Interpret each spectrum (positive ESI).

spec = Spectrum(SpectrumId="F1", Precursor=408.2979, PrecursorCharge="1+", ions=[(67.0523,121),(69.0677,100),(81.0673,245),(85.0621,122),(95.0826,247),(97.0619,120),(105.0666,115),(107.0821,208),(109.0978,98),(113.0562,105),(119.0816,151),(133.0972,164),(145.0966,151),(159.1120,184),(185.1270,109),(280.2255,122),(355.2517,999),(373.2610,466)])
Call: Losses from the precursor: H2O + NH3 to 373.2610. Low-mass fragments fit 145.0966 C6H13N2O2+, 133.0972 C5H13N2O2+, 119.0816 C4H11N2O2+. RT = 5.7 min

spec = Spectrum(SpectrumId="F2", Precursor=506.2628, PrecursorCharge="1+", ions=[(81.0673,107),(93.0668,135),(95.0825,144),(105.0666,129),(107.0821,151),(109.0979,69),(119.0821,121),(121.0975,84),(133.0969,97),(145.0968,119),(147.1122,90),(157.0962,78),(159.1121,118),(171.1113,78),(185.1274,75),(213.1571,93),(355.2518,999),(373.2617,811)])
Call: Low-mass fragments fit 147.1122 C6H15N2O2+, 145.0968 C6H13N2O2+, 133.0969 C5H13N2O2+, 121.0975 C4H13N2O2+. RT = 5.7 min

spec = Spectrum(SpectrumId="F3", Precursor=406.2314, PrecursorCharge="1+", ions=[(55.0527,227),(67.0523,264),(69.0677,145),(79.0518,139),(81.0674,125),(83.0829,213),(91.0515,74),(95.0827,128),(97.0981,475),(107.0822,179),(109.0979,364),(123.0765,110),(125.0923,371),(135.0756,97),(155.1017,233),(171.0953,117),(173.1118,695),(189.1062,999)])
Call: No annotation. RT = 5.8 min

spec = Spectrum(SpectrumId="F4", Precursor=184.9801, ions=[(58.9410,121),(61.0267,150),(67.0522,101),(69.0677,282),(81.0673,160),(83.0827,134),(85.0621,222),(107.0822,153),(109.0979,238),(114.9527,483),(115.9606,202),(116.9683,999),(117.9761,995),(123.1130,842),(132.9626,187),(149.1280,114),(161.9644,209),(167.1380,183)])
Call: Likely inorganic or metal-containing ion. (p = 0.80). RT = 5.8 min

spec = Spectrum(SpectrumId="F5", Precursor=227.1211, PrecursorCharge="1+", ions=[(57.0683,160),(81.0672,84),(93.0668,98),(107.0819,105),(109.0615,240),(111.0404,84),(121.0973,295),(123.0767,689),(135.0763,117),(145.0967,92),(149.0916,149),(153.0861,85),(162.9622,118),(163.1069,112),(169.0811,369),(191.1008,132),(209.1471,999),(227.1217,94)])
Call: Losses from the precursor: 2 H2O to 191.1008. RT = 5.8 min

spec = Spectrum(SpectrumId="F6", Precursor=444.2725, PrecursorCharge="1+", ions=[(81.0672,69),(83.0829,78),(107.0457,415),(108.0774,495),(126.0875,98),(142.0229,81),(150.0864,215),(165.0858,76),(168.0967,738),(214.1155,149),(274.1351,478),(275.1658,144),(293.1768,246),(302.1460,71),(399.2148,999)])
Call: Best ion formula, uncertain: C24H39NNaO5+. This ion alone may not settle the call. RT = 5.8 min

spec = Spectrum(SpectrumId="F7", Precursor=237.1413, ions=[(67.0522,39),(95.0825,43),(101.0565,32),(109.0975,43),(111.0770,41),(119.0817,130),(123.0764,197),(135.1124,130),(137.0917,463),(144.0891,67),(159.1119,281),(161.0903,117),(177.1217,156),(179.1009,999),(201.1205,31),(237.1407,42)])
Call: Unknown. RT = 5.8 min

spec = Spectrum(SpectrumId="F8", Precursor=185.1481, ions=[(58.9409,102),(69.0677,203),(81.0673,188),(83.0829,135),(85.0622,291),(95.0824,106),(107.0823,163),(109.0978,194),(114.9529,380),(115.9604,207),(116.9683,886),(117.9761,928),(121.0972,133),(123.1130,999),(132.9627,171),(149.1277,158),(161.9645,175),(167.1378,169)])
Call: Losses from the precursor: H2O to 167.1378, 2 H2O to 149.1277. RT = 5.8 min

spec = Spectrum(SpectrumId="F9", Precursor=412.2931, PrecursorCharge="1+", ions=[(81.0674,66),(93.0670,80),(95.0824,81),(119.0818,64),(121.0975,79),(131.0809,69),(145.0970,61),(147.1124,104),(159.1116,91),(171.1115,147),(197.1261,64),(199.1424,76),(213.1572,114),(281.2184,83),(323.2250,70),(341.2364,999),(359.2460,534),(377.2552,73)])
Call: Low-mass fragments fit 147.1124 C6H15N2O2+, 145.0970 C6H13N2O2+, 131.0809 C5H11N2O2+, 121.0975 C4H13N2O2+, 119.0818 C4H11N2O2+. RT = 5.8 min

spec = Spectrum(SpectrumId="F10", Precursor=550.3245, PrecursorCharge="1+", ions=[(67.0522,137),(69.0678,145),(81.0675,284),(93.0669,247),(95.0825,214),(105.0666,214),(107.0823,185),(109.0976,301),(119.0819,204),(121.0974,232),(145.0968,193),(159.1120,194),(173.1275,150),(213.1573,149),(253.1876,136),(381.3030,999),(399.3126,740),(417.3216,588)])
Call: Low-mass fragments fit 145.0968 C6H13N2O2+, 121.0974 C4H13N2O2+, 119.0819 C4H11N2O2+. RT = 5.9 min

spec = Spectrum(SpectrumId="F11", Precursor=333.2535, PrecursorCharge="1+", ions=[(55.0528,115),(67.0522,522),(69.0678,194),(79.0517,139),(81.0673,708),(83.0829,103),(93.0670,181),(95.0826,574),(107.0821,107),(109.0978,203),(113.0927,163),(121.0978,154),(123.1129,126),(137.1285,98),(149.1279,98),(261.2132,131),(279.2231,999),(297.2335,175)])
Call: Low-mass fragments fit 149.1279 C6H17N2O2+. RT = 5.9 min

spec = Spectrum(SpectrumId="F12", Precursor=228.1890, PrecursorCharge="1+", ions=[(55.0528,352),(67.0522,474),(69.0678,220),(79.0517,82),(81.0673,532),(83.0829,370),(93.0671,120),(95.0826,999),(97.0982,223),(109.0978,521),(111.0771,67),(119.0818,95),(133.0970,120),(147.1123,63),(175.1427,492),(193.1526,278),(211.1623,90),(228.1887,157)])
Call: Losses from the precursor: H2O + NH3 to 193.1526. RT = 6.0 min

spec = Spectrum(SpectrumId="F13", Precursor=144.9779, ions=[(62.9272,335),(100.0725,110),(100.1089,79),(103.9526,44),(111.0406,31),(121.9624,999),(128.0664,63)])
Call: Likely inorganic or metal-containing ion. (p = 0.80). RT = 6.0 min

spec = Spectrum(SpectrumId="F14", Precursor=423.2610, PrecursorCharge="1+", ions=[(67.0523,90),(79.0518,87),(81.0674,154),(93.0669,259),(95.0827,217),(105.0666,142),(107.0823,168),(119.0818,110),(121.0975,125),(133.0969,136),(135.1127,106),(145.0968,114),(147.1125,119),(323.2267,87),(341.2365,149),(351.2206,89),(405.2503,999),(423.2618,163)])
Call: Tentative formulas, best first: C24H36N2NaO3+ (92% of fragment height). Losses from the precursor: H2O to 405.2503. Low-mass fragments fit 147.1125 C6H15N2O2+, 145.0968 C6H13N2O2+, 135.1127 C5H15N2O2+, 133.0969 C5H13N2O2+, 121.0975 C4H13N2O2+, 119.0818 C4H11N2O2+. RT = 6.0 min

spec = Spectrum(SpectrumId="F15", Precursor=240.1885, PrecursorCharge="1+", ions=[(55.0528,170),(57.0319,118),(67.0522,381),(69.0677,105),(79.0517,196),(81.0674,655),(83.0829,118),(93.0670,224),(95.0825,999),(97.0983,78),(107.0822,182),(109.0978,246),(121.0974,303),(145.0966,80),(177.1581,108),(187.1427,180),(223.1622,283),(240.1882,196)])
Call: Losses from the precursor: NH3 to 223.1622. RT = 6.1 min

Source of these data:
Organism: Mus musculus
Mass spectrometer: Q Exactive
Project: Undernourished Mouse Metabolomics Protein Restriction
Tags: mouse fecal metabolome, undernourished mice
